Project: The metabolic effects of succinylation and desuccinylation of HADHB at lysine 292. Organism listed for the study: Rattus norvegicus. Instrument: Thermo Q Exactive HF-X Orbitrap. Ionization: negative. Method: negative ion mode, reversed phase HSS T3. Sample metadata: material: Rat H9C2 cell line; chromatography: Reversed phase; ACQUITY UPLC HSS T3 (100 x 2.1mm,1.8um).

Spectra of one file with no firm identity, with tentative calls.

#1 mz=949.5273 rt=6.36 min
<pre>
78.9577 / 100 = O3P-
96.9681 / 15 = H2O4P-
116.9268 / 8
152.9943 / 20
158.9256 / 8
196.0376 / 10
227.2016 / 15
241.0114 / 16
283.2620 / 66 = C18H35O2-
284.2676 / 39
</pre>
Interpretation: Tentative composition C47H82O17P-. The call may need more than this one scan. (p = 0.57)

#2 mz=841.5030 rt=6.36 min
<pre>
59.0126 / 23 = C2H3O2-
78.9577 / 28 = O3P-
152.9945 / 9
255.2314 / 35 = C16H31O2-
279.2313 / 19 = C18H31O2-
281.2472 / 6 = C18H33O2-
303.2314 / 34 = C20H31O2-
304.2370 / 8
411.3055 / 100 = C22H44NaO5-
412.3102 / 15
</pre>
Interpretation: Tentative composition C46H75NaO10P-.

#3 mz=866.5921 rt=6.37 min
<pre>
74.0234 / 30 = C2H4NO2-
78.9577 / 100 = O3P-
83.0492 / 23 = C5H7O-
152.9941 / 41
160.1407 / 30
255.2326 / 33
281.2462 / 54 = C18H33O2-
283.2660 / 29
303.2322 / 56 = C20H31O2-
436.3415 / 28 = C26H46NO4-
</pre>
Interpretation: Tentative composition C48H85NO10P-.

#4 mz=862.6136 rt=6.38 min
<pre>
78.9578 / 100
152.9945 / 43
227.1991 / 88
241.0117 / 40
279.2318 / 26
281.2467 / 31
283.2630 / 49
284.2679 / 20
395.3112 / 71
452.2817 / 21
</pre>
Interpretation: Not annotated.

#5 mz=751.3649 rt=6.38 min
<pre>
78.9577 / 35 = O3P-
109.0647 / 23 = C7H9O-
152.9944 / 17
224.0694 / 9
227.1633 / 7 = C13H23O3-
227.2025 / 100
228.2058 / 13
241.0111 / 13 = C6H10O8P-
283.2622 / 83 = C18H35O2-
284.2681 / 16
</pre>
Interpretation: Tentative composition C35H60O15P-. (p = 0.87)

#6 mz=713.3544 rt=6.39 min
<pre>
59.0127 / 3
78.9578 / 25 = O3P-
87.0442 / 7 = C4H7O2-
96.9682 / 4 = H2O4P-
131.0337 / 15 = C5H7O4-
149.0598 / 8 = C9H9O2-
152.9946 / 12
241.0123 / 7
283.2623 / 100 = C18H35O2-
284.2690 / 8
</pre>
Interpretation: A weak lead: PI 23:1;O2, C32H59O15P, [M-H]-. (p = 0.76)

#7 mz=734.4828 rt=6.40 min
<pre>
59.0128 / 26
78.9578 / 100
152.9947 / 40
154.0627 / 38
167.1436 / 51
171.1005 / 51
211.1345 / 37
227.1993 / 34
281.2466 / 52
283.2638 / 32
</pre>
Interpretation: Unassigned.

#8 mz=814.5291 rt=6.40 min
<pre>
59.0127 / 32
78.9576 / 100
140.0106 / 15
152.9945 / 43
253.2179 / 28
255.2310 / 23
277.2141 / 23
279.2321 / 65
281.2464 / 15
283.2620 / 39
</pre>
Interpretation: Unknown.

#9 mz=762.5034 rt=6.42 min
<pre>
59.0128 / 20 = C2H3O2-
78.9579 / 100 = O3P-
96.9683 / 10 = H2O4P-
152.9947 / 29
157.1214 / 42 = C9H17O2-
168.0430 / 22
195.1370 / 38 = C12H19O2-
239.1278 / 10 = C13H19O4-
255.2338 / 16
283.2633 / 26 = C18H35O2-
</pre>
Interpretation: A weak lead: PE O-38:7;O, C43H74NO8P, [M-H]-. A better scan would help confirm this. (p = 0.67)

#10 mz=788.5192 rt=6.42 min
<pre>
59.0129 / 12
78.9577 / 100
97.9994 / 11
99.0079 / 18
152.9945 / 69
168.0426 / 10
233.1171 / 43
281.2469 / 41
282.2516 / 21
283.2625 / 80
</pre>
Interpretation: No annotation.

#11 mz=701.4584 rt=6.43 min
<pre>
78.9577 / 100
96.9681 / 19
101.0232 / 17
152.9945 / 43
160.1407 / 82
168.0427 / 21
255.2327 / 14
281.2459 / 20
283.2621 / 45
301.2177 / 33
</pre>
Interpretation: Unassigned.

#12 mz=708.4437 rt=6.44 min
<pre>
59.0126 / 41 = C2H3O2-
78.9576 / 91 = O3P-
83.0492 / 20 = C5H7O-
143.0456 / 14
152.9944 / 48
168.0423 / 16 = C4H11NO4P-
171.1025 / 100
227.2027 / 16
255.2316 / 82 = C16H31O2-
283.2621 / 24 = C18H35O2-
</pre>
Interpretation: Tentative composition C35H67NO11P-. (p = 0.61)

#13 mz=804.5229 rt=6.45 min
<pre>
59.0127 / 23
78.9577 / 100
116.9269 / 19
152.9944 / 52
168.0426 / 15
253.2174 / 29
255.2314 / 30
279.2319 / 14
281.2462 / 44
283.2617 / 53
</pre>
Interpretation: No annotation.

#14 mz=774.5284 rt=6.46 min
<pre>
78.9576 / 60 = O3P-
152.9943 / 37
168.0427 / 14 = C4H11NO4P-
251.2008 / 9 = C16H27O2-
255.2322 / 9 = C16H31O2-
279.2319 / 8 = C18H31O2-
281.2459 / 100 = C18H33O2-
282.2516 / 34
283.2621 / 34 = C18H35O2-
301.0275 / 8
</pre>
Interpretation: Tentative composition C41H77NO10P-. The call may need more than this one scan. (p = 0.59)

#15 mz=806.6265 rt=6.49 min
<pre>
78.9578 / 23 = O3P-
96.9681 / 3
152.9946 / 21
224.0698 / 6 = C14H10NO2-
253.2174 / 6
255.2321 / 33 = C16H31O2-
283.2623 / 100 = C18H35O2-
284.2679 / 10
313.2399 / 23 = C21H31NO-•
508.3375 / 4
</pre>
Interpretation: Likely the lipid PC O-35:0 (C43H88NO7P, [M+HCOO]-). (p = 0.84)

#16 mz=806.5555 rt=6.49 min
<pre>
78.9579 / 23 = O3P-
152.9947 / 20
224.0699 / 5 = C14H10NO2-
253.2171 / 6
255.2320 / 34 = C16H31O2-
256.2382 / 3
283.2623 / 100 = C18H35O2-
284.2681 / 8
313.2396 / 23 = C21H31NO-•
508.3362 / 4
</pre>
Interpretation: Tentative composition C42H81NO11P-. (p = 0.68)

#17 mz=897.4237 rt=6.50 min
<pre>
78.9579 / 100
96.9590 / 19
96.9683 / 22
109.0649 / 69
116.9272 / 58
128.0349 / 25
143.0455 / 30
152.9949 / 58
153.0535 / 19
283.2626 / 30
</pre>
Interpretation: No annotation.

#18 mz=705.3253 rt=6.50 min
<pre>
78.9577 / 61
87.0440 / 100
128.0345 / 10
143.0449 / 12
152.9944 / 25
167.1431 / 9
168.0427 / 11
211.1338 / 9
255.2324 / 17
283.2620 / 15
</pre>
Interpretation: Unknown.

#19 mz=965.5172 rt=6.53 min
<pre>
78.9576 / 100 = O3P-
96.9681 / 15 = H2O4P-
109.0646 / 10 = C7H9O-
116.9270 / 11
152.9945 / 44
241.0115 / 40
253.2170 / 26
283.2612 / 32 = C18H35O2-
301.0275 / 15
303.2318 / 16 = C20H31O2-
</pre>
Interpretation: Likely formula C47H84O16P2 ([M-H]-, ion C47H83O16P2-). (p = 0.87).
Chance of each structure for C47H84O16P2 [M-H]-: CCCCCC=CCC=CCC=CCC=CCCCC(=O)OC(COC(=O)CCCCCCCCCCCCCCCCC)COP(=O)(O)OC1C(O)C(O)C(OP(=O)(O)O)C(O)C1O (23%) | CCCCCC=CCC=CCC=CCC=CCCCC(=O)OC(COC(=O)CCCCCCCCCCCCCCCCC)COP(=O)(O)OC1C(O)C(O)C(O)C(OP(=O)(O)O)C1O (16%) | C=C(CCC=CCC=CCC=CCC=CCCCCC)OOC(COC(=O)CCCCCCCCCCCCCCCCC)COP(=O)(O)OC1C(O)C(O)C(OP(=O)(O)O)C(O)C1O (3%) | none of these (58%)

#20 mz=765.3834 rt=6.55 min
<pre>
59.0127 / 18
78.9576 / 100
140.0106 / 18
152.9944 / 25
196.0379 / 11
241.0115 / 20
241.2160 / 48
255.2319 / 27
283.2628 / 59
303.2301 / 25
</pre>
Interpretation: No confident match or formula.

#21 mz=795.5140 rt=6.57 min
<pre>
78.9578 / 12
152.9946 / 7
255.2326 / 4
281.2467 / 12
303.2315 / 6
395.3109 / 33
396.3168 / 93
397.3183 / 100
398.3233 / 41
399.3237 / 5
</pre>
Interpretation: Tentative composition C44H76O10P-. A better scan would help confirm this.

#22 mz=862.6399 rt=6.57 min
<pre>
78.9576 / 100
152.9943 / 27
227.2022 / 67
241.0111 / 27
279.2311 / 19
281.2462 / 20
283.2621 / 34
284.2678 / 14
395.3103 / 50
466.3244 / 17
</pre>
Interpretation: Tentative composition C50H88NO10-. Some main peaks are unassigned, so the spectrum may be mixed.

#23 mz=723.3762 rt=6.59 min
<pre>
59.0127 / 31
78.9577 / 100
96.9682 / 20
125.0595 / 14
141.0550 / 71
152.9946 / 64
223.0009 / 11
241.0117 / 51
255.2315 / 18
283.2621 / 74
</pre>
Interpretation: Unknown.

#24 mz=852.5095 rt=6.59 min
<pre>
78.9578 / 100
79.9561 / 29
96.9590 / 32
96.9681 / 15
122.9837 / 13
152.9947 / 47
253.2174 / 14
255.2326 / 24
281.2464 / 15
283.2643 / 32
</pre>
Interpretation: No confident match or formula.

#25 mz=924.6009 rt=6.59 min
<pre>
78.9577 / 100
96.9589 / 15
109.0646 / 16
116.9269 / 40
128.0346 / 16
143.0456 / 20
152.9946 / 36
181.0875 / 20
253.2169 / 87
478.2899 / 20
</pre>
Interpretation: No annotation.

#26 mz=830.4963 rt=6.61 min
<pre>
78.9577 / 100 = O3P-
96.9681 / 13 = H2O4P-
140.0106 / 11
152.9943 / 57
253.2169 / 15
279.2320 / 19 = C18H31O2-
283.2632 / 15 = C18H35O2-
303.2318 / 34 = C20H31O2-
395.3110 / 56 = C22H44NaO4-
396.3166 / 23
</pre>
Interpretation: A weak lead: PE O-38:7;O, C43H74NO8P, [M-H+HCOONa]-. Another ion of the same compound would help confirm this. (p = 0.53)

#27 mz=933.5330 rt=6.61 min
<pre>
74.0237 / 30
75.0302 / 16
78.9578 / 100 = O3P-
152.9948 / 37
241.0121 / 31
283.2628 / 33 = C18H35O2-
395.3117 / 28
437.3386 / 18
438.3432 / 30
439.3502 / 16
</pre>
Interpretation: Likely formula C47H83O16P ([M-H]-, ion C47H82O16P-). (p = 0.74)

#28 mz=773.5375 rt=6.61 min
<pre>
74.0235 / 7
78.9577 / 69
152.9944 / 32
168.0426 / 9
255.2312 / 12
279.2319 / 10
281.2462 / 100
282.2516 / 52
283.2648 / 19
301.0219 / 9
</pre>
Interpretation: Unknown.

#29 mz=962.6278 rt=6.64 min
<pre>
74.0235 / 81 = C2H4NO2-
78.9577 / 94 = O3P-
152.9945 / 55
196.0380 / 63
283.2392 / 43
327.2318 / 100 = C22H31O2-
329.2494 / 44
395.3108 / 50
437.3383 / 62
438.3423 / 54
</pre>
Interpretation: Tentative composition C57H89NO9P-. (p = 0.57)

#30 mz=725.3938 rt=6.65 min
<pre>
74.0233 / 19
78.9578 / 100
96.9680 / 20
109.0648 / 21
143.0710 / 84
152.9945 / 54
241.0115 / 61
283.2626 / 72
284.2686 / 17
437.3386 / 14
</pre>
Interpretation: Not annotated.

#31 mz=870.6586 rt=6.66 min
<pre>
74.0234 / 100 = C2H4NO2-
75.0303 / 7
78.9576 / 24 = O3P-
152.9946 / 10
432.3059 / 47
433.3121 / 51
434.2627 / 8 = C21H41NO6P-
434.3207 / 12
436.3385 / 71 = C26H46NO4-
437.3387 / 41
</pre>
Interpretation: Tentative composition C49H93NO9P-. Class: Glycerophospholipids. (p = 0.79)

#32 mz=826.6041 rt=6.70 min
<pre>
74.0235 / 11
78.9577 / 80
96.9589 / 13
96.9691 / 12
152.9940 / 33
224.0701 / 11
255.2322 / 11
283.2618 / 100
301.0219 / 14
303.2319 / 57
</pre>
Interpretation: No annotation.

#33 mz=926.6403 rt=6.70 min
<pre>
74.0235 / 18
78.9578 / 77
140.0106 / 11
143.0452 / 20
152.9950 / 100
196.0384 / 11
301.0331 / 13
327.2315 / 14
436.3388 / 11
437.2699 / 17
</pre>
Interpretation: No confident match or formula.

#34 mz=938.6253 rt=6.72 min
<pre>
74.0235 / 31 = C2H4NO2-
78.9578 / 35 = O3P-
116.9270 / 12
140.0108 / 10 = C2H7NO4P-
196.0381 / 19
303.2320 / 100 = C20H31O2-
304.2379 / 27
305.2480 / 13
395.3114 / 37
436.3398 / 33 = C26H46NO4-
</pre>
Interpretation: Tentative composition C55H89NO9P-. (p = 0.57)
